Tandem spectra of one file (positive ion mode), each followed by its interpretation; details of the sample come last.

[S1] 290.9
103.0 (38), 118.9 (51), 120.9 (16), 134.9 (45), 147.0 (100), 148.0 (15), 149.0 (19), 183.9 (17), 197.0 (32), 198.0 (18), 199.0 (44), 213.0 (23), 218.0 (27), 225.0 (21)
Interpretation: Likely inorganic or metal-containing ion. This scan alone may not settle the call. Estimated probability 0.78. RT 2.0 min.

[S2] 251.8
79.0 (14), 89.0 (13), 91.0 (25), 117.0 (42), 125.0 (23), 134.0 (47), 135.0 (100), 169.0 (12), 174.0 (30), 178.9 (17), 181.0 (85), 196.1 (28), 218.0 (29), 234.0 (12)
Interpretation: Likely inorganic or metal-containing ion. This scan alone may not settle the call. Estimated probability 0.78. RT 2.0 min.

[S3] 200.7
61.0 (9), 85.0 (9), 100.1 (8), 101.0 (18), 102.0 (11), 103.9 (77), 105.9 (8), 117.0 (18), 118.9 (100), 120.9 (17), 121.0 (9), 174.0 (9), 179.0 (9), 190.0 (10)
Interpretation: Likely inorganic or metal-containing ion. This scan alone may not settle the call. Estimated probability 0.78. RT 2.2 min.

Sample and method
Source: Brachypodium distachyon
MS platform: TripleTOF 6600
Preparation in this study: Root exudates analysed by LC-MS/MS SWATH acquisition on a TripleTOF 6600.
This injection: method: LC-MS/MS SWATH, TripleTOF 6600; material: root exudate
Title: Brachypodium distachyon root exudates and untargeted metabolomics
Keywords: Untargeted metabolomics
Repository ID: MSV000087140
